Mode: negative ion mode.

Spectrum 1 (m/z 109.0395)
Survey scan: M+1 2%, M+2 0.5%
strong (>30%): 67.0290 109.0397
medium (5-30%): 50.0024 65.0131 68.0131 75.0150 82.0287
Neutral losses: HCN to 82.0287, C2H2O to 67.0290. RT 37 s.

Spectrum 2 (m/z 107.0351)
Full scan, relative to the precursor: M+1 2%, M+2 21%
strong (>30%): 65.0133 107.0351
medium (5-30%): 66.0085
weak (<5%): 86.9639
Ion formula probably C3H7O4-. Some main peaks are unassigned, so the spectrum may be mixed. RT 96 s.

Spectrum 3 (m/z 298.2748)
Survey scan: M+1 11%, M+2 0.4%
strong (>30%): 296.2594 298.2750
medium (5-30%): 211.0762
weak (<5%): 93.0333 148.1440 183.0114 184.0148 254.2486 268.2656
Ion formula C18H36NO2-; adduct and structure open. RT 170 s.

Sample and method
Sample origin: Homo sapiens
Instrument: Thermo Q Exactive HF hybrid Orbitrap
Preparation in this study: Lipid extraction (Vorkas method), dried and resolubilized in isopropanol:acetonitrile:water; UPLC-MS/MS on CSH-C18 column, Q Exactive HF, polarity switching, data-dependent Top 10; LipidBlast search.
Sample metadata: material: cultured PDAC cells; treatment: DON (6-diazo-5-oxo-L-norleucine); chromatography: HILIC; WatersTM CSH-C18 (2.1 x100 mm, 1.7 μm)
Project: Targeting Pancreatic Cancer Metabolic Dependencies through Glutamine Antagonism (Lipidomics-human)
